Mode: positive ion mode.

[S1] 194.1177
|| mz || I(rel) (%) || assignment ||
|| 58.066 || 17.6 || C3H8N+ (C8H8O2 lost) ||
|| 59.073 || 0.6 ||  ||
|| 89.060 || 2.5 ||  ||
|| 91.054 || 0.5 ||  ||
|| 107.049 || 3.0 || C7H7O+ (C4H9NO lost) ||
|| 133.086 || 0.6 ||  ||
|| 135.044 || 52.1 || C8H7O2+ (C3H9N lost) ||
|| 135.117 || 0.6 ||  ||
|| 136.047 || 2.0 ||  ||
|| 161.060 || 1.6 ||  ||
|| 177.055 || 0.6 ||  ||
|| 194.118 || 100.0 || C11H16NO2+ precursor ||
ID: [M]+ of C11H16NO2; best candidate, uncertain: (4-carboxyphenyl)methyl-trimethylazanium, C[N+](C)(C)Cc1ccc(C(=O)O)cc1. Confidence 0.57. RT 213 s.
Candidates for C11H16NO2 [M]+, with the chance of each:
- (4-carboxyphenyl)methyl-trimethylazanium, C[N+](C)(C)Cc1ccc(C(=O)O)cc1, p=0.57
- (3-carboxyphenyl)methyl-trimethylazanium, C[N+](C)(C)Cc1cccc(C(=O)O)c1, p=0.06
- something else, p=0.37

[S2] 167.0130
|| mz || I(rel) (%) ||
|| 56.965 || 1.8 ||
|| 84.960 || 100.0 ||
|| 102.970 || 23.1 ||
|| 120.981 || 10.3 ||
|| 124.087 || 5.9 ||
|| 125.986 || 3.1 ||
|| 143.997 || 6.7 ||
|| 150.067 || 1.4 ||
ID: Likely inorganic or metal-containing ion. Confidence 0.80. RT 214 s.

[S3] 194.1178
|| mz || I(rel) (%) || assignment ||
|| 58.066 || 15.1 || C3H8N+ (C8H8O2 lost) ||
|| 59.050 || 0.5 ||  ||
|| 69.034 || 0.5 ||  ||
|| 81.070 || 0.5 ||  ||
|| 89.060 || 2.8 ||  ||
|| 95.086 || 0.6 ||  ||
|| 107.050 || 2.2 || C7H7O+ (C4H9NO lost) ||
|| 135.044 || 48.1 || C8H7O2+ (C3H9N lost) ||
|| 136.048 || 1.8 ||  ||
|| 166.087 || 2.6 || C9H12NO2+ (C2H4 lost) ||
|| 179.095 || 1.4 ||  ||
|| 194.118 || 100.0 || C11H16NO2+ precursor ||
ID: [M]+ of C11H16NO2; best candidate, uncertain: (4-carboxyphenyl)methyl-trimethylazanium, C[N+](C)(C)Cc1ccc(C(=O)O)cc1. Confidence 0.57. RT 224 s.
Candidates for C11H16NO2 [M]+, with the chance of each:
- (4-carboxyphenyl)methyl-trimethylazanium, C[N+](C)(C)Cc1ccc(C(=O)O)cc1, p=0.57
- (3-carboxyphenyl)methyl-trimethylazanium, C[N+](C)(C)Cc1cccc(C(=O)O)c1, p=0.06
- something else, p=0.37

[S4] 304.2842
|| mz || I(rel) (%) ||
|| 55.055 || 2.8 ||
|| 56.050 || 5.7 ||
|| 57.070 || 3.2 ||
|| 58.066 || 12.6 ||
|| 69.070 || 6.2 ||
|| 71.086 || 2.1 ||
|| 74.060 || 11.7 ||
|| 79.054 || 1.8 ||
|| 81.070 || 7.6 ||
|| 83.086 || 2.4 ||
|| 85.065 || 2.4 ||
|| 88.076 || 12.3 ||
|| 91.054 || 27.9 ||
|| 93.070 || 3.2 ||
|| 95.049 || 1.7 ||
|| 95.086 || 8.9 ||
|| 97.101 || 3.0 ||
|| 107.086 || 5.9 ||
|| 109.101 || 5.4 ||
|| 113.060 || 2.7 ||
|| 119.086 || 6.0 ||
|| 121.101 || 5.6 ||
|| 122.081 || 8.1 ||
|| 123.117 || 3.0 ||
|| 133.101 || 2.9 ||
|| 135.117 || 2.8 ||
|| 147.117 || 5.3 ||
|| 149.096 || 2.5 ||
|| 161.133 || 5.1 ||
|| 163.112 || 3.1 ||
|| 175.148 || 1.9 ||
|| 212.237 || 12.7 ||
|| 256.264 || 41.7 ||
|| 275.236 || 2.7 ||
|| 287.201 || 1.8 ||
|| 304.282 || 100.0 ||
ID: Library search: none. Candidate ion formulas, none certain: C17H38NO3+ (100% of fragment height). If C17H38NO3+: assigned ions: 256.264 C16H34NO+, 212.237 C14H30N+, 161.133 C12H17+, 147.117 C11H15+, 135.117 C10H15+, 133.101 C10H13+, 123.117 C9H15+, 122.081 C4H12NO3+, 121.101 C9H13+, 119.086 C9H11+, 113.060 C6H9O2+, 109.101 C8H13+, 107.086 C8H11+, 97.101 C7H13+, 95.086 C7H11+, 95.049 C6H7O+, 93.070 C7H9+, 91.054 C7H7+, 88.076 C4H10NO+, 85.065 C5H9O+, 83.086 C6H11+, 81.070 C6H9+, 79.054 C6H7+, 74.060 C3H8NO+, 71.086 C5H11+, 69.070 C5H9+, 58.066 C3H8N+, 57.070 C4H9+, 56.050 C3H6N+, 55.055 C4H7+. RT 229 s.

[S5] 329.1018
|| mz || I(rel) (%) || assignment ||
|| 57.034 || 39.5 || C3H5O+ ||
|| 91.054 || 4.3 || C7H7+ benzyl/tropylium ||
|| 149.024 || 28.8 || C8H5O3+ (C10H12O3 lost) ||
|| 150.027 || 1.1 ||  ||
|| 153.018 || 75.1 || C7H5O4+ (C11H12O2 lost) ||
|| 154.022 || 2.2 ||  ||
|| 181.064 || 1.1 ||  ||
|| 199.076 || 51.9 || C13H11O2+ (C5H6O4 lost) ||
|| 200.079 || 3.7 ||  ||
|| 227.071 || 100.0 || C14H11O3+ (C4H6O3 lost) ||
|| 228.074 || 8.9 ||  ||
|| 255.065 || 42.9 || C15H11O4+ from *C1C(=O)c2c(O)cc(O)cc2OC1c1ccccc1 ||
|| 256.069 || 4.5 ||  ||
|| 273.076 || 95.3 || C15H13O5+ from *OC1C(=O)c2c(O)cc(O)cc2OC1c1ccccc1 ||
|| 274.079 || 8.9 ||  ||
ID: Likely Pinobanksin 3-O-propanoate, CCC(=O)OC1C(=O)c2c(O)cc(O)cc2OC1c1ccccc1 (C18H16O6, [M+H]+). Likely class: Flavonoids. Confidence 0.71. RT 232 s.
Candidates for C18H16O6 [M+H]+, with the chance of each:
- Pinobanksin 3-O-propanoate, CCC(=O)OC1C(=O)c2c(O)cc(O)cc2OC1c1ccccc1, p=0.71
- something else, p=0.29

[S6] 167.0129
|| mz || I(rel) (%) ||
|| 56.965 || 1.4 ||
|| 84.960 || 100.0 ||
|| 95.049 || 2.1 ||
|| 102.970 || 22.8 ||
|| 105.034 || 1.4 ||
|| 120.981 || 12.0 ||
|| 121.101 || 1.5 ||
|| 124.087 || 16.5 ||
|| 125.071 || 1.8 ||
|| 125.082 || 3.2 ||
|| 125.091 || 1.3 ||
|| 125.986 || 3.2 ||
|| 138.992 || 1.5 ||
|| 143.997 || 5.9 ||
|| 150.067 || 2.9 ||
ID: Likely calcium adduct ion: CaC5H7N2O2+. Confidence 0.89. RT 238 s.

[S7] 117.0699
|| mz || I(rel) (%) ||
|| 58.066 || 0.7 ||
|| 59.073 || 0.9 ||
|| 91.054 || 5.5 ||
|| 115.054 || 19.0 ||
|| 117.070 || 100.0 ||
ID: Ion formula C9H9+; adduct and structure open. RT 246 s.

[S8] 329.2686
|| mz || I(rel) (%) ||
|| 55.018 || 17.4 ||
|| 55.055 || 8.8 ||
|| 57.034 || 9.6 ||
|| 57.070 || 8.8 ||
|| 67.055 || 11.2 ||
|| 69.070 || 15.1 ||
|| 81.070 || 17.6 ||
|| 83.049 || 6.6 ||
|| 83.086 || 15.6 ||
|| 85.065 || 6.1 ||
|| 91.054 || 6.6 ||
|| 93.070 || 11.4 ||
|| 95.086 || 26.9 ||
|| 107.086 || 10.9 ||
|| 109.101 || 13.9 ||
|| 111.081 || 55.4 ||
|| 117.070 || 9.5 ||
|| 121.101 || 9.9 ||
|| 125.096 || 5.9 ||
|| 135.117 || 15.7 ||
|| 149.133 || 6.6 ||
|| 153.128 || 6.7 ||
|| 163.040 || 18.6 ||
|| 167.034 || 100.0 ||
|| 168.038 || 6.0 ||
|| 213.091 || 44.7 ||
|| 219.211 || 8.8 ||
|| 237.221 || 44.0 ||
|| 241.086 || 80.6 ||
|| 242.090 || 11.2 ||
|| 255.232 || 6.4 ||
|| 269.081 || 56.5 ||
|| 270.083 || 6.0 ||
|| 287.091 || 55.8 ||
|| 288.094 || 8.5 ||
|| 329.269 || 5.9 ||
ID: Ion formula probably C19H37O4+. RT 246 s.

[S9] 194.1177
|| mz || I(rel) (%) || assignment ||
|| 58.066 || 16.3 || C3H8N+ (C8H8O2 lost) ||
|| 59.073 || 0.9 ||  ||
|| 81.070 || 0.5 ||  ||
|| 89.060 || 3.5 ||  ||
|| 95.049 || 1.4 ||  ||
|| 107.049 || 1.9 ||  ||
|| 133.086 || 0.6 ||  ||
|| 135.044 || 48.4 || C8H7O2+ (C3H9N lost) ||
|| 136.047 || 2.0 ||  ||
|| 149.060 || 1.1 ||  ||
|| 167.071 || 2.6 ||  ||
|| 177.055 || 3.3 ||  ||
|| 194.118 || 100.0 || C11H16NO2+ precursor ||
ID: [M]+ of C11H16NO2; best candidate, uncertain: (4-carboxyphenyl)methyl-trimethylazanium, C[N+](C)(C)Cc1ccc(C(=O)O)cc1. Confidence 0.56. RT 248 s.
Candidates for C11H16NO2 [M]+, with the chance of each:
- (4-carboxyphenyl)methyl-trimethylazanium, C[N+](C)(C)Cc1ccc(C(=O)O)cc1, p=0.56
- (3-carboxyphenyl)methyl-trimethylazanium, C[N+](C)(C)Cc1cccc(C(=O)O)c1, p=0.06
- something else, p=0.38

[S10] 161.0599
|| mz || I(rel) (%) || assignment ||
|| 91.054 || 5.5 || C7H7+ (C3H2O2 lost) ||
|| 105.070 || 3.5 ||  ||
|| 115.054 || 52.1 || C9H7+ (CH2O2 lost) ||
|| 116.057 || 2.2 ||  ||
|| 117.070 || 100.0 || C9H9+ (CO2 lost) ||
|| 118.073 || 5.0 ||  ||
|| 121.016 || 3.0 ||  ||
|| 133.065 || 36.6 || C9H9O+ (CO lost) ||
|| 134.069 || 1.6 ||  ||
|| 139.027 || 2.6 ||  ||
|| 143.049 || 50.5 || C10H7O+ (H2O lost) ||
|| 144.053 || 2.9 ||  ||
|| 161.060 || 39.8 || C10H9O2+ precursor ||
ID: Likely formula C10H8O2 ([M+H]+, ion C10H9O2+). Confidence 0.86. RT 248 s.

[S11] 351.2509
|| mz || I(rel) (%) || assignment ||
|| 67.054 || 8.7 || C5H7+ ||
|| 79.055 || 5.2 || C6H7+ ||
|| 81.070 || 10.8 || C6H9+ ||
|| 82.945 || 10.8 ||  ||
|| 83.086 || 3.5 || C6H11+ ||
|| 91.054 || 4.7 || C7H7+ ||
|| 93.070 || 4.6 || C7H9+ ||
|| 95.049 || 3.0 || C6H7O+ ||
|| 95.086 || 11.0 || C7H11+ ||
|| 99.080 || 3.5 || C6H11O+ ||
|| 99.868 || 2.7 ||  ||
|| 105.070 || 4.3 || C8H9+ ||
|| 107.086 || 10.1 || C8H11+ ||
|| 108.990 || 2.7 ||  ||
|| 111.080 || 3.5 || C7H11O+ ||
|| 119.085 || 6.3 || C9H11+ ||
|| 121.101 || 10.8 || C9H13+ ||
|| 123.116 || 3.7 || C9H15+ ||
|| 133.101 || 3.2 || C10H13+ ||
|| 135.117 || 4.3 || C10H15+ ||
|| 145.102 || 2.9 || C11H13+ ||
|| 147.117 || 3.2 || C11H15+ ||
|| 149.096 || 5.3 || C10H13O+ ||
|| 167.108 || 3.8 || C10H15O2+ (C11H20O2 lost) ||
|| 171.116 || 4.2 || C13H15+ (C8H20O4 lost) ||
|| 173.132 || 3.0 || C13H17+ (C8H18O4 lost) ||
|| 179.034 || 3.3 ||  ||
|| 189.127 || 3.1 ||  ||
|| 235.151 || 3.3 ||  ||
|| 254.044 || 2.8 ||  ||
|| 271.049 || 2.9 ||  ||
|| 313.175 || 12.6 ||  ||
|| 315.264 || 2.8 ||  ||
|| 319.229 || 3.2 || C20H31O3+ (CH4O lost) ||
|| 329.204 || 3.4 ||  ||
|| 351.251 || 100.0 || C21H35O4+ precursor ||
ID: Ion formula probably C21H35O4+. A better scan would help confirm this. Confidence 0.84. RT 255 s.

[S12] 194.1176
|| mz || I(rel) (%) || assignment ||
|| 58.066 || 17.5 || C3H8N+ (C8H8O2 lost) ||
|| 59.050 || 0.6 ||  ||
|| 59.073 || 0.6 ||  ||
|| 89.060 || 3.6 ||  ||
|| 95.049 || 1.1 ||  ||
|| 107.049 || 2.1 ||  ||
|| 135.044 || 53.8 || C8H7O2+ (C3H9N lost) ||
|| 136.047 || 2.5 ||  ||
|| 149.060 || 0.6 ||  ||
|| 167.070 || 1.4 ||  ||
|| 177.055 || 0.6 ||  ||
|| 194.118 || 100.0 || C11H16NO2+ precursor ||
ID: [M]+ of C11H16NO2; best candidate, uncertain: (4-carboxyphenyl)methyl-trimethylazanium, C[N+](C)(C)Cc1ccc(C(=O)O)cc1. Confidence 0.57. RT 259 s.
Candidates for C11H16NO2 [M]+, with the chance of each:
- (4-carboxyphenyl)methyl-trimethylazanium, C[N+](C)(C)Cc1ccc(C(=O)O)cc1, p=0.57
- (3-carboxyphenyl)methyl-trimethylazanium, C[N+](C)(C)Cc1cccc(C(=O)O)c1, p=0.06
- something else, p=0.37

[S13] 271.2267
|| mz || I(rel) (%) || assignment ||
|| 55.055 || 12.3 || C4H7+ ||
|| 57.070 || 18.4 || C4H9+ ||
|| 67.055 || 23.0 || C5H7+ ||
|| 69.070 || 55.0 || C5H9+ ||
|| 71.049 || 6.4 || C4H7O+ ||
|| 71.086 || 5.3 || C5H11+ ||
|| 81.070 || 58.5 || C6H9+ (C10H22O3 lost) ||
|| 83.086 || 49.0 || C6H11+ (C10H20O3 lost) ||
|| 93.070 || 5.6 || C7H9+ (C9H22O3 lost) ||
|| 95.086 || 100.0 || C7H11+ (C9H20O3 lost) ||
|| 96.089 || 5.0 ||  ||
|| 97.101 || 33.4 || C7H13+ (C9H18O3 lost) ||
|| 103.054 || 4.9 || C8H7+ (C8H24O3 lost) ||
|| 105.070 || 5.9 || C8H9+ (C8H22O3 lost) ||
|| 107.086 || 14.7 || C8H11+ (C8H20O3 lost) ||
|| 109.101 || 74.5 || C8H13+ (C8H18O3 lost) ||
|| 111.117 || 19.4 || C8H15+ (C8H16O3 lost) ||
|| 119.086 || 12.0 || C9H11+ (C7H20O3 lost) ||
|| 121.101 || 23.3 || C9H13+ (C7H18O3 lost) ||
|| 123.117 || 24.8 || C9H15+ (C7H16O3 lost) ||
|| 131.049 || 49.7 ||  ||
|| 133.101 || 8.4 || C10H13+ (C6H18O3 lost) ||
|| 135.117 || 28.5 || C10H15+ (C6H16O3 lost) ||
|| 137.133 || 13.6 || C10H17+ (C6H14O3 lost) ||
|| 147.117 || 6.6 || C11H15+ (C5H16O3 lost) ||
|| 159.117 || 5.3 ||  ||
|| 161.133 || 5.7 ||  ||
|| 167.034 || 70.8 ||  ||
|| 207.211 || 14.7 || C15H27+ (CH2O2 + H2O lost) ||
|| 217.195 || 13.5 || C16H25+ (3 H2O lost) ||
|| 225.221 || 6.6 || C15H29O+ (CH2O2 lost) ||
|| 230.141 || 5.7 ||  ||
|| 235.205 || 20.1 || C16H27O+ (2 H2O lost) ||
|| 253.194 || 5.1 ||  ||
|| 253.217 || 11.0 || C16H29O2+ (H2O lost) ||
|| 271.226 || 30.4 || C16H31O3+ precursor ||
ID: Likely formula C16H30O3 ([M+H]+, ion C16H31O3+). Confidence 0.77. RT 260 s.

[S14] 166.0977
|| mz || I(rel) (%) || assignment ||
|| 55.055 || 1.5 ||  ||
|| 57.034 || 4.7 || C3H5O+ (C5H7N3 lost) ||
|| 59.061 || 3.3 ||  ||
|| 61.029 || 3.6 ||  ||
|| 69.034 || 24.1 || C4H5O+ (C4H7N3 lost) ||
|| 70.037 || 1.5 ||  ||
|| 71.049 || 1.5 ||  ||
|| 81.034 || 1.7 ||  ||
|| 81.042 || 1.2 ||  ||
|| 83.049 || 8.4 || C5H7O+ (C3H5N3 lost) ||
|| 83.061 || 9.9 || C4H7N2+ (C4H5NO lost) ||
|| 84.045 || 3.9 ||  ||
|| 84.960 || 65.0 ||  ||
|| 85.029 || 9.3 ||  ||
|| 87.044 || 1.5 ||  ||
|| 99.044 || 5.3 ||  ||
|| 102.970 || 16.5 ||  ||
|| 103.039 || 1.3 ||  ||
|| 107.060 || 7.6 || C6H7N2+ (C2H5NO lost) ||
|| 107.086 || 1.3 ||  ||
|| 111.044 || 4.9 ||  ||
|| 120.981 || 6.5 ||  ||
|| 124.087 || 100.0 || C6H10N3+ (C2H2O lost) ||
|| 125.071 || 9.6 || C6H9N2O+ (C2H3N lost) ||
|| 125.082 || 9.5 ||  ||
|| 125.090 || 2.5 ||  ||
|| 125.986 || 2.8 ||  ||
|| 129.055 || 4.4 ||  ||
|| 142.967 || 5.4 ||  ||
|| 143.997 || 4.1 ||  ||
|| 147.065 || 3.8 ||  ||
|| 148.087 || 14.7 || C8H10N3+ (H2O lost) ||
|| 149.072 || 5.5 || C8H9N2O+ (NH3 lost) ||
|| 149.081 || 1.6 ||  ||
|| 150.067 || 1.7 ||  ||
|| 166.098 || 38.2 || C8H12N3O+ precursor ||
ID: Likely formula C8H11N3O ([M+H]+, ion C8H12N3O+). Confidence 0.78. RT 261 s.

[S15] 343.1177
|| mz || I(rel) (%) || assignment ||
|| 55.055 || 4.4 || C4H7+ ||
|| 57.034 || 19.3 || C3H5O+ ||
|| 67.055 || 12.9 || C5H7+ ||
|| 69.070 || 15.3 || C5H9+ ||
|| 76.040 || 19.4 ||  ||
|| 81.070 || 29.9 || C6H9+ ||
|| 83.086 || 18.7 || C6H11+ ||
|| 91.054 || 3.9 ||  ||
|| 93.070 || 4.0 || C7H9+ ||
|| 95.086 || 43.6 || C7H11+ ||
|| 97.101 || 13.0 || C7H13+ ||
|| 105.033 || 29.9 || C7H5O+ ||
|| 107.086 || 8.7 || C8H11+ ||
|| 109.101 || 26.0 || C8H13+ ||
|| 111.117 || 3.9 ||  ||
|| 119.085 || 13.8 || C9H11+ ||
|| 121.101 || 21.0 || C9H13+ ||
|| 123.117 || 11.7 ||  ||
|| 133.101 || 4.7 || C10H13+ ||
|| 135.117 || 17.3 ||  ||
|| 137.132 || 4.3 ||  ||
|| 149.133 || 9.3 ||  ||
|| 163.038 || 16.5 || C9H7O3+ (C10H12O3 lost) ||
|| 163.075 || 39.4 || C10H11O2+ (C9H8O4 lost) ||
|| 167.034 || 60.9 || C8H7O4+ (C11H12O2 lost) ||
|| 213.091 || 44.8 || C14H13O2+ (C5H6O4 lost) ||
|| 241.086 || 100.0 || C15H13O3+ (C4H6O3 lost) ||
|| 242.089 || 4.4 ||  ||
|| 247.242 || 19.5 ||  ||
|| 265.252 || 30.4 ||  ||
|| 269.081 || 39.2 || C16H13O4+ (C3H6O2 lost) ||
|| 287.091 || 77.7 || C16H15O5+ (C3H4O lost) ||
|| 288.094 || 4.9 ||  ||
|| 301.216 || 25.6 ||  ||
|| 302.219 || 12.2 ||  ||
|| 307.263 || 4.2 ||  ||
ID: Ion formula probably C19H19O6+. Confidence 0.80. RT 265 s.

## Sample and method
Source given for the study: environmental samples
Acquired on: Q Exactive
Preparation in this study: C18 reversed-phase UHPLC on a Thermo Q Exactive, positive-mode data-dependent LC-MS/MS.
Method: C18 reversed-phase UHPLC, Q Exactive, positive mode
Project: EMP 500 Metabolomics
Tags: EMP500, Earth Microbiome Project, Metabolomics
